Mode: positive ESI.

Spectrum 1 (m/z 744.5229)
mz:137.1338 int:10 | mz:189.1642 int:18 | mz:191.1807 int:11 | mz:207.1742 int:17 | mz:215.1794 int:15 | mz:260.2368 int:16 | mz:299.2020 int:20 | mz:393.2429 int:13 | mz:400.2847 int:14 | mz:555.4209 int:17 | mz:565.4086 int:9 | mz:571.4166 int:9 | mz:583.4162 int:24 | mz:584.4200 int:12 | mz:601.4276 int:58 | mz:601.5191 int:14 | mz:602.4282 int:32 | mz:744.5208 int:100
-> Not annotated. Retention 607 s.

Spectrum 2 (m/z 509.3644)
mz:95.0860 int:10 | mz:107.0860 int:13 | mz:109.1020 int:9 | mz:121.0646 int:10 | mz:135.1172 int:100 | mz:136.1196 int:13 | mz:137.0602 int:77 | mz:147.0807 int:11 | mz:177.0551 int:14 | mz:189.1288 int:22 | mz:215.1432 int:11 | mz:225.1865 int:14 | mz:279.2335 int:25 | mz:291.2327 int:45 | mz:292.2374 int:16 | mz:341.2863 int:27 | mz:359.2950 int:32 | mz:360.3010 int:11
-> Candidate ion formulas, none certain: C33H49O4+ 0.87. The first would be C33H48O4 as [M+H]+. Under C33H49O4+: main product ions: 359.2950 C24H39O2+, 341.2863 C24H37O+, 291.2327 C19H31O2+, 279.2335 C18H31O2+, 225.1865 C14H25O2+, 215.1432 C15H19O+, 189.1288 C13H17O+, 177.0551 C10H9O3+, 147.0807 C10H11O+, 135.1172 C10H15+, 121.0646 C8H9O+, 109.1020 C8H13+, 107.0860 C8H11+, 95.0860 C7H11+. Retention 619 s.

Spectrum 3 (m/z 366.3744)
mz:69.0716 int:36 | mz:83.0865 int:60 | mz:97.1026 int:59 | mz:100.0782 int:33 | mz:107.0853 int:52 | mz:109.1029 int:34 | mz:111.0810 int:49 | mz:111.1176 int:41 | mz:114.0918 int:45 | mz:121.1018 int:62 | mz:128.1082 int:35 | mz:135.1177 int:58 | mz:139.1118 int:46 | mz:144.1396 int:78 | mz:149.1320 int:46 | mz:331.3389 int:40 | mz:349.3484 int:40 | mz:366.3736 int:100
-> Ion C24H48NO+, likely [M+H]+ of C24H47NO; structure open. (p = 0.79). Retention 621 s.
Fragment ions: 83.0865: C6H11+ | 107.0853: C8H11+ | 111.0810: C7H11O+ | 111.1176: C8H15+ | 114.0918: C6H12NO+ | 121.1018: C9H13+ | 128.1082: C7H14NO+ | 135.1177: C10H15+ | 139.1118: C9H15O+ | 144.1396: C8H18NO+ | 149.1320: C11H17+ | 349.3484: C24H45O+ loss of NH3 | 366.3736: C24H48NO+ precursor

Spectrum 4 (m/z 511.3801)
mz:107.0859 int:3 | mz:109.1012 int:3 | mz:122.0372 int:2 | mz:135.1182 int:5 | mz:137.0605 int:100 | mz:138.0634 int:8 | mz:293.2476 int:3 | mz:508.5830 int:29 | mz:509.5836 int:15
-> Best ion formula, uncertain: C33H51O4+. (p = 0.51). Retention 623 s.
Fragment ions: 135.1182: C10H15+

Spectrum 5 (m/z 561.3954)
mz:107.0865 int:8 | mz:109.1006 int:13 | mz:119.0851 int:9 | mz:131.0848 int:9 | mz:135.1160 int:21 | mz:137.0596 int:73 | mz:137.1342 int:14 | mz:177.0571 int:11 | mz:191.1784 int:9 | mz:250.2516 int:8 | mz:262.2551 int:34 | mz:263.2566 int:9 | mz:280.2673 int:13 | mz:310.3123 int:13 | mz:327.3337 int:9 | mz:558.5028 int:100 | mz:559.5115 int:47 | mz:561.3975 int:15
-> By mass alone: 119.0851 C9H11+, 107.0865 C8H11+. Retention 630 s.

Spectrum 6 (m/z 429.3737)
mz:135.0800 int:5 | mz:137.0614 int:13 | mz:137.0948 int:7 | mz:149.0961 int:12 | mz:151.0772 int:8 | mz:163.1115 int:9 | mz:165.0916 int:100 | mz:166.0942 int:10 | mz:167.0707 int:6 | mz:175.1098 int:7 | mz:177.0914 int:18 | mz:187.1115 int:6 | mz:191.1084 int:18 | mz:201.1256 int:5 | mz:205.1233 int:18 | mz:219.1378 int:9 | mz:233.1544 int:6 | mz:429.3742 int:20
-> Ion C29H49O2+, likely [M+H]+ of C29H48O2; structure open. Likely class: Prenol lipids. (p = 0.71). Retention 639 s.
Fragment ions: 135.0800: C9H11O+ | 149.0961: C10H13O+ | 163.1115: C11H15O+ | 165.0916: C10H13O2+ | 177.0914: C11H13O2+ | 187.1115: C13H15O+ | 205.1233: C13H17O2+ | 219.1378: C14H19O2+ | 233.1544: C15H21O2+ | 429.3742: C29H49O2+ precursor
Structure candidates for C29H48O2 [M+H]+, most likely first: C=C(C)CCCC(C)CCCC(C)CCCC1(C)CCc2c(C)c(O)c(C)c(C)c2O1 (30%) | C=C(C)C(CCC(C)CCCC(C)C)CCC1(C)CCc2c(C)c(O)c(C)c(C)c2O1 (3%) | something else (67%)

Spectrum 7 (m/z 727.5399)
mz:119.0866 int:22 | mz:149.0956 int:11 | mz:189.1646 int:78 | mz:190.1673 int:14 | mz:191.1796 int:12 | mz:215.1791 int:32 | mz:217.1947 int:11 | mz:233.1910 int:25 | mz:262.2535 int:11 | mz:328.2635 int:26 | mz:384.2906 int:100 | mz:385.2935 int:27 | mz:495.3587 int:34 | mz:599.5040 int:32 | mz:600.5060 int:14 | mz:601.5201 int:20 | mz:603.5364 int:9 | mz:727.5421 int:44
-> Candidate ion formulas, none certain: C42H71N4O6+ 0.12. By mass alone: 119.0866 C9H11+. Retention 639 s.

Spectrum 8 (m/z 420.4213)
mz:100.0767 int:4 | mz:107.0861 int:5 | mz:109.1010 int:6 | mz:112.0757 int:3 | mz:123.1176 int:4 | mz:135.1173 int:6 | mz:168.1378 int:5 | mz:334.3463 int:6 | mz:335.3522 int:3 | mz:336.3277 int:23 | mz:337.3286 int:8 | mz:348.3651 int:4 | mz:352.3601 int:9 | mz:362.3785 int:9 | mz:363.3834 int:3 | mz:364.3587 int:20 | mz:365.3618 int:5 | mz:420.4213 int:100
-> Mass differences fit C4H8 to 364.3587. By mass alone: 135.1173 C10H15+, 123.1176 C9H15+, 109.1010 C8H13+, 107.0861 C8H11+. Retention 641 s.

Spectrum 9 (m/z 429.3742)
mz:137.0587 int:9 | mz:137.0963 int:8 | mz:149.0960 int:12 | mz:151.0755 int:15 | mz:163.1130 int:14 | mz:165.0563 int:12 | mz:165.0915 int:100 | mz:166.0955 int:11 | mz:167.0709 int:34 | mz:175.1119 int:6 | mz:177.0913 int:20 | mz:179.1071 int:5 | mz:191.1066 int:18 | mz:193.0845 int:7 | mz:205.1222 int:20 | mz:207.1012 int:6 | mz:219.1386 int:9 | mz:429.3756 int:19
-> Best ion formula, uncertain: C29H49O2+. (p = 0.58). Retention 644 s.
Fragment ions: 137.0963: C9H13O+ | 149.0960: C10H13O+ | 151.0755: C9H11O2+ | 163.1130: C11H15O+ | 165.0915: C10H13O2+ | 175.1119: C12H15O+ | 177.0913: C11H13O2+ | 179.1071: C11H15O2+ | 191.1066: C12H15O2+ | 205.1222: C13H17O2+ | 219.1386: C14H19O2+ | 429.3756: C29H49O2+ precursor
Structure candidates, most likely first: Cc1c(C)c2c(c(C)c1O)C=CC(C)(CCCC(C)CCCC(C)CCCC(C)C)O2 as [M+H]+ (30%) | Tocopherylquinone, CC1=C(C)C(=O)C(CCC(C)(O)CCCC(C)CCCC(C)CCCC(C)C)=C(C)C1=O as [M+H-H2O]+ (7%) | something else (63%)

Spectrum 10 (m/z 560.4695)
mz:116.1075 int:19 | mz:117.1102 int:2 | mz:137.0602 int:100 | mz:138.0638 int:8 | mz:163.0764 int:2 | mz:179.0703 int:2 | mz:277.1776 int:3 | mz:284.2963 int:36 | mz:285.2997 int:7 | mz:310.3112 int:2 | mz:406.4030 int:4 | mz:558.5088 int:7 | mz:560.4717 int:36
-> Best ion formula, uncertain: C35H62NO4+. (p = 0.51). Retention 647 s.
Fragment ions: 116.1075: C6H14NO+ | 284.2963: C18H38NO+ | 560.4717: C35H62NO4+ precursor

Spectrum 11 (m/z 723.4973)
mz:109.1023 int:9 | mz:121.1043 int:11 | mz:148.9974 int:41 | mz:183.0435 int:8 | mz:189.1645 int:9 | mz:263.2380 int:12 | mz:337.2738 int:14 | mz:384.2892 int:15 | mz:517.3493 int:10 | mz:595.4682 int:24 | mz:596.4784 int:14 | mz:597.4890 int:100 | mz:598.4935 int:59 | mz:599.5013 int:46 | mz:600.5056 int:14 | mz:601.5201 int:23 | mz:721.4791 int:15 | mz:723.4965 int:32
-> Ion C39H73NaO8P+, likely [M+Na]+ of C39H73O8P; structure open. Another ion of the same compound would help confirm this. (p = 0.72). Retention 648 s.
Fragment ions: 109.1023: C8H13+ | 148.9974: C2H7NaO4P+ | 189.1645: C14H21+ | 263.2380: C18H31O+ | 598.4935: C37H67NaO4+• | 599.5013: C37H68NaO4+ | 601.5201: C37H70NaO4+ | 723.4965: C39H73NaO8P+ precursor

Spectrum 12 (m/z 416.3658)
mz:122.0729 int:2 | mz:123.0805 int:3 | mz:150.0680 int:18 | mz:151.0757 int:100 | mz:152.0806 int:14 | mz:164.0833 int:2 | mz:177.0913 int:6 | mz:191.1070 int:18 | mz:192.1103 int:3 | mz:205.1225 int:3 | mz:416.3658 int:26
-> Candidate ion formulas, none certain: C24H51NO2P+ 0.11. Retention 652 s.

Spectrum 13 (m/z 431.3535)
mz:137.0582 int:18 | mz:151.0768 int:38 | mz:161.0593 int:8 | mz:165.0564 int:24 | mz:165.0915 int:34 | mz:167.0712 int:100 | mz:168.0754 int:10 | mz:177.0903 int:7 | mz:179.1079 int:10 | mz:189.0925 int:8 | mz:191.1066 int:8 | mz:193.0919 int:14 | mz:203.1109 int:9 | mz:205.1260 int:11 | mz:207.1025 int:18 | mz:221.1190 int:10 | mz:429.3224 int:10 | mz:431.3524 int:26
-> By mass alone: 167.0712 C9H11O3+. Retention 652 s.

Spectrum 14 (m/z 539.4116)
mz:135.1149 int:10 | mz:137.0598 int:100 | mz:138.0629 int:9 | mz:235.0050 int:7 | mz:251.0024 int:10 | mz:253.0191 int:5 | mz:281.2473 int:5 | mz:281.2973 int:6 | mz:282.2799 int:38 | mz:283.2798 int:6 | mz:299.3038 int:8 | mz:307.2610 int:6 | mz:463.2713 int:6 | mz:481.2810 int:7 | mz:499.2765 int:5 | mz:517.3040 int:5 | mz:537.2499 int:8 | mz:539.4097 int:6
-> Best ion formula, uncertain: C35H55O4+. (p = 0.64). Retention 654 s.
Fragment ions: 281.2473: C18H33O2+ | 539.4097: C35H55O4+ precursor

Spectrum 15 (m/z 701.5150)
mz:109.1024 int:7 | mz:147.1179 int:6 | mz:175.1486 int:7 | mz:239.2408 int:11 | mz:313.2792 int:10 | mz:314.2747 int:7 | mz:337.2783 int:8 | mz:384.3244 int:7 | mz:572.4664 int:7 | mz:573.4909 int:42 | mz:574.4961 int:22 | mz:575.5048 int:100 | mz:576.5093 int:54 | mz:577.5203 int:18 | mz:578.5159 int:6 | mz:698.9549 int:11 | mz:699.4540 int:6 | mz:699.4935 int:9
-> Tentatively 1-palmitoyl-2-linoleoyl-glycero-3-phosphoethanol, CCCCCC=CCC=CCCCCCCCC(=O)OC(COC(=O)CCCCCCCCCCCCCCC)COP(=O)(O)OCC or a related isomer (C39H73O8P, [M+H]+). Likely class: Glycerophospholipids. (p = 0.54). Retention 655 s.
Fragment ions: 109.1024: C8H13+ | 147.1179: C11H15+ | 175.1486: C13H19+ | 573.4909: C37H65O4+ | 574.4961: C37H66O4+• | 575.5048: C37H67O4+ | 577.5203: C37H69O4+
Structure candidates for C39H73O8P [M+H]+, most likely first: 1-palmitoyl-2-linoleoyl-glycero-3-phosphoethanol, CCCCCC=CCC=CCCCCCCCC(=O)OC(COC(=O)CCCCCCCCCCCCCCC)COP(=O)(O)OCC (54%) | CCCCCC=CCC=CCCCCCCCC(=O)OCC(COP(=O)(O)OCC)OC(=O)CCCCCCCCCCCCCCC (13%) | CCCCCC=CCC=CCCCCCCCC(=O)OC(COC(=O)C(C)CCCCCCCCCCCCC)COP(=O)(O)OCC (3%) | something else (30%)

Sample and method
Source given for the study: food metagenome
Mass spectrometer: maXis
Preparation in this study: Standard ethanol extraction; C18 reversed-phase UHPLC; Bruker maXis Impact Q-TOF, positive polarity LC-MS/MS.
Study design: Untargeted metabolomics survey of many fruits, vegetables and herbs as part of the Global FoodOmics project. Each food item is extracted with ethanol and profiled by LC-MS/MS, with solvent blanks between samples.
Run details: method: C18 RP-UHPLC, positive mode LC-MS/MS, Bruker maXis Impact; material: raw ginger; extract: ethanol
Dataset: GFOP - Food - Plate2 fruit vegetable
Accession: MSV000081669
